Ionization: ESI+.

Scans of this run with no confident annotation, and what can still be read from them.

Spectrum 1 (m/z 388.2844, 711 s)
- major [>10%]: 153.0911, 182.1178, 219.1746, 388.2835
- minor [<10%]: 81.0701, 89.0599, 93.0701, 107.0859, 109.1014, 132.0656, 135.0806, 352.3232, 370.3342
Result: Ion formula probably C24H38NO3+.
Peak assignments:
m/z 81.0701 C6H9+
m/z 93.0701 C7H9+
m/z 107.0859 C8H11+
m/z 109.1014 C8H13+
m/z 132.0656 C5H10NO3+
m/z 135.0806 C9H11O+
m/z 153.0911 C9H13O2+
m/z 182.1178 C10H16NO2+
m/z 219.1746 C15H23O+ loss of C9H15NO2
m/z 388.2835 precursor

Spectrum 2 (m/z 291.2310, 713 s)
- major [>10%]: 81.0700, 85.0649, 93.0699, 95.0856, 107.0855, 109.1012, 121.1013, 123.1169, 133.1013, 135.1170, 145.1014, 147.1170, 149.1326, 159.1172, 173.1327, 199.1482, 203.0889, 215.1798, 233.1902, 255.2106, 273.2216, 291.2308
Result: Ion formula probably C17H32NaO2+.

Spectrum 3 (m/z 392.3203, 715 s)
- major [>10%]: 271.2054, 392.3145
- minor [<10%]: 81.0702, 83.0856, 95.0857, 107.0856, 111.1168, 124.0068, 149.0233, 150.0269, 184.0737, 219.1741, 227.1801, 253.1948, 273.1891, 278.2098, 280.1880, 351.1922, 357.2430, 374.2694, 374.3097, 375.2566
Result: By mass alone: 111.1168 C8H15+, 107.0856 C8H11+, 95.0857 C7H11+, 83.0856 C6H11+, 81.0702 C6H9+.

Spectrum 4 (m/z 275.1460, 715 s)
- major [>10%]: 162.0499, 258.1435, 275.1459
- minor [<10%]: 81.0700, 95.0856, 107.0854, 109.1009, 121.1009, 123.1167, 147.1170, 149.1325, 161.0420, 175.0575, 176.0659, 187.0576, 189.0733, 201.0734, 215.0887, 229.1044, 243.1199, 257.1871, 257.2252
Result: Ranked ion formulas (unconfirmed): C17H23OS+ 0.38. By mass alone: 109.1009 C8H13+, 95.0856 C7H11+.

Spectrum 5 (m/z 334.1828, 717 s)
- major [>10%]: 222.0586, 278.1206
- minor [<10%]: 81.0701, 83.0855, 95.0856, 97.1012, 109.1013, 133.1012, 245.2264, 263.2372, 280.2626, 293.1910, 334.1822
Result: Likely formula C19H27NO2S ([M+H]+, ion C19H28NO2S+).
Peak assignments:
m/z 81.0701 C6H9+
m/z 83.0855 C6H11+
m/z 95.0856 C7H11+
m/z 97.1012 C7H13+
m/z 109.1013 C8H13+
m/z 222.0586 C11H12NO2S+ loss of C8H16
m/z 278.1206 C15H20NO2S+ loss of C4H8
m/z 334.1822 precursor
Ranked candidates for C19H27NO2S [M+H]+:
CN1CSC(=Cc2cc(C(C)(C)C)c(O)c(C(C)(C)C)c2)C1=O 21%
other 79%

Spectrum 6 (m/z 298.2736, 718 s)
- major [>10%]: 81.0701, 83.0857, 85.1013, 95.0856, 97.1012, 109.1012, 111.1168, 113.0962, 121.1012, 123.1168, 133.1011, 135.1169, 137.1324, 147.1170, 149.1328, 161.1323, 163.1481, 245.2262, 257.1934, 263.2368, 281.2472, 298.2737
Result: Composition C18H36NO2+; not identified further. Class: Fatty Acyls.
Peak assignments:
m/z 81.0701 C6H9+
m/z 83.0857 C6H11+
m/z 85.1013 C6H13+
m/z 95.0856 C7H11+
m/z 97.1012 C7H13+
m/z 109.1012 C8H13+ loss of C10H23NO2
m/z 111.1168 C8H15+ loss of C10H21NO2
m/z 113.0962 C7H13O+ loss of C11H23NO
m/z 121.1012 C9H13+ loss of C9H23NO2
m/z 123.1168 C9H15+ loss of C9H21NO2
m/z 133.1011 C10H13+ loss of C8H23NO2
m/z 135.1169 C10H15+ loss of C8H21NO2
m/z 137.1324 C10H17+ loss of C8H19NO2
m/z 147.1170 C11H15+ loss of C7H21NO2
m/z 149.1328 C11H17+ loss of C7H19NO2
m/z 161.1323 C12H17+ loss of C6H19NO2
m/z 163.1481 C12H19+ loss of C6H17NO2
m/z 245.2262 C18H29+ loss of 2 H2O + NH3
m/z 263.2368 C18H31O+ loss of H2O + NH3
m/z 281.2472 C18H33O2+ loss of NH3
m/z 298.2737 precursor

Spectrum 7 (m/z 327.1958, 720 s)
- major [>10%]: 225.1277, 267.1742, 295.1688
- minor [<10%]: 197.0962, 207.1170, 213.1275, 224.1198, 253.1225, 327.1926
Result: Likely formula C21H26O3 ([M+H]+, ion C21H27O3+). Class: Prenol lipids.
Peak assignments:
m/z 213.1275 C15H17O+ loss of C6H10O2
m/z 225.1277 C16H17O+ loss of C5H10O2
m/z 267.1742 C19H23O+ loss of C2H4O2
m/z 295.1688 C20H23O2+ loss of CH4O
m/z 327.1926 precursor
Ranked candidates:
COC(=O)C1(C)CCCC2(C)C1=CC(=O)c1cc(C(C)C)ccc12 as [M+H]+ 44%
COC(=O)C1(C)CCCC2(C)c3ccc(C(C)C)cc3C(=O)C(O)C12 as [M+H-H2O]+ 16%
other 40%

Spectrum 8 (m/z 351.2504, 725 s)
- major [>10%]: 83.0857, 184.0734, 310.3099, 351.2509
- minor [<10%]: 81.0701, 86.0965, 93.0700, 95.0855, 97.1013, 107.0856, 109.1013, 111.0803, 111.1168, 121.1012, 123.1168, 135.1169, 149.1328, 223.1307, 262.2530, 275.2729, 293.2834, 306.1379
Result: By mass alone: 149.1328 C11H17+, 135.1169 C10H15+, 123.1168 C9H15+, 121.1012 C9H13+, 111.1168 C8H15+, 109.1013 C8H13+, 107.0856 C8H11+, 97.1013 C7H13+, 95.0855 C7H11+, 93.0700 C7H9+, 86.0965 C5H12N+, 83.0857 C6H11+, 81.0701 C6H9+.

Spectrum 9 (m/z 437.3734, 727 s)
- major [>10%]: 81.0701, 93.0700, 95.0855, 105.0698, 107.0856, 109.1012, 119.0857, 121.1011, 131.0855, 133.1012, 135.1168, 145.1012, 147.1169, 159.1169, 367.3001, 384.3263, 385.3105, 402.3371, 403.3210, 419.3636, 420.3475, 437.3746
Result: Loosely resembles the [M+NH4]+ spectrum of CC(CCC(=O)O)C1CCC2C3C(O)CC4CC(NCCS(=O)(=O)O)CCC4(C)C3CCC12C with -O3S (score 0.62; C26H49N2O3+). Ranked ion formulas (unconfirmed): C26H49N2O3+ 0.95. The first would be C26H48N2O3 as [M+H]+. Assuming C26H49N2O3+: fragments: 420.3475 C26H46NO3+, 419.3636 C26H47N2O2+, 402.3371 C26H44NO2+, 384.3263 C26H42NO+, 159.1169 C12H15+, 147.1169 C11H15+, 145.1012 C11H13+, 135.1168 C10H15+, 133.1012 C10H13+, 131.0855 C10H11+, 121.1011 C9H13+, 119.0857 C9H11+, 109.1012 C8H13+, 107.0856 C8H11+, 105.0698 C8H9+, 95.0855 C7H11+, 93.0700 C7H9+, 81.0701 C6H9+. Mass differences fit NH3 to 420.3475, H2O to 419.3636, H2O + NH3 to 402.3371.

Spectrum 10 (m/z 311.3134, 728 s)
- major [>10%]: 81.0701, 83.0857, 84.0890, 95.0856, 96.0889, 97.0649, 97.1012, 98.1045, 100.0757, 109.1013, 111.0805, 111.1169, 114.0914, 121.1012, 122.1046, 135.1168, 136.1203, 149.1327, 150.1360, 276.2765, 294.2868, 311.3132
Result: Mass differences fit NH3 to 294.2868, H2O + NH3 to 276.2765. By mass alone: 111.1169 C8H15+, 109.1013 C8H13+, 97.1012 C7H13+, 95.0856 C7H11+, 83.0857 C6H11+, 81.0701 C6H9+.

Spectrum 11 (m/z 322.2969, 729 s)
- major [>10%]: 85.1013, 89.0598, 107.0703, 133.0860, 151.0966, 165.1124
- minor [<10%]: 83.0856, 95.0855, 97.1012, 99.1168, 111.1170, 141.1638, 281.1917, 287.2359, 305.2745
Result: Tentatively 2-[2-(2-undecoxyethoxy)ethoxy]ethanol, CCCCCCCCCCCOCCOCCOCCO or a related isomer (C17H36O4, [M+NH4]+).
Peak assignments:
m/z 83.0856 C6H11+
m/z 85.1013 C6H13+
m/z 99.1168 C7H15+
m/z 107.0703 C4H11O3+
m/z 111.1170 C8H15+
m/z 141.1638 C10H21+ loss of C7H19NO4
m/z 151.0966 C6H15O4+ loss of C11H25N
m/z 165.1124 C7H17O4+ loss of C10H23N
Ranked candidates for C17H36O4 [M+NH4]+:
2-[2-(2-undecoxyethoxy)ethoxy]ethanol, CCCCCCCCCCCOCCOCCOCCO 22%
2-[2-[2-(4-methyldecoxy)ethoxy]ethoxy]ethanol, CCCCCCC(C)CCCOCCOCCOCCO 4%
other 74%

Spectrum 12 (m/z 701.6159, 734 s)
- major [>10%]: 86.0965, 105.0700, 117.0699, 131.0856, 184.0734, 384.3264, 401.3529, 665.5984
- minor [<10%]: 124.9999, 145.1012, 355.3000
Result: By mass alone: 145.1012 C11H13+, 131.0856 C10H11+, 117.0699 C9H9+, 105.0700 C8H9+, 86.0965 C5H12N+.

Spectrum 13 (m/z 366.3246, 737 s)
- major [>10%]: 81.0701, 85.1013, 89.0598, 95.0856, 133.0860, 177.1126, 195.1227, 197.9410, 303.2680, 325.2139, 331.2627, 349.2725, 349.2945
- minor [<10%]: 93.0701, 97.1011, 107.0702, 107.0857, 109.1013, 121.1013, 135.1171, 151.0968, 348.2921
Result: By mass alone: 135.1171 C10H15+, 121.1013 C9H13+, 109.1013 C8H13+, 107.0857 C8H11+, 107.0702 C4H11O3+, 97.1011 C7H13+, 95.0856 C7H11+, 93.0701 C7H9+, 89.0598 C4H9O2+, 85.1013 C6H13+, 81.0701 C6H9+. Often a marker: 89.0598 (polyethylene glycol unit); isomers are possible.

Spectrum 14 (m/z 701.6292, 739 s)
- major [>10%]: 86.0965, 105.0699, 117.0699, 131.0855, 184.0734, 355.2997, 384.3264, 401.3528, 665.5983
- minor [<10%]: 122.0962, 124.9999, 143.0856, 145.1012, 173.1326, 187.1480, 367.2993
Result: Ranked ion formulas (unconfirmed): C41H86N2O4P+ 0.08. By mass alone: 145.1012 C11H13+, 131.0855 C10H11+, 117.0699 C9H9+, 105.0699 C8H9+, 86.0965 C5H12N+.

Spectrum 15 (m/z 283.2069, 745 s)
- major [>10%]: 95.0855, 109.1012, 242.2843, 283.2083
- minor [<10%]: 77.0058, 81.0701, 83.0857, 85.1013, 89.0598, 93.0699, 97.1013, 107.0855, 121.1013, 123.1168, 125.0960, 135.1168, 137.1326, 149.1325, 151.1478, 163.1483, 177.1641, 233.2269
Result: By mass alone: 163.1483 C12H19+, 151.1478 C11H19+, 149.1325 C11H17+, 137.1326 C10H17+, 135.1168 C10H15+, 123.1168 C9H15+, 121.1013 C9H13+, 109.1012 C8H13+, 107.0855 C8H11+, 97.1013 C7H13+, 95.0855 C7H11+, 93.0699 C7H9+, 85.1013 C6H13+, 83.0857 C6H11+, 81.0701 C6H9+.
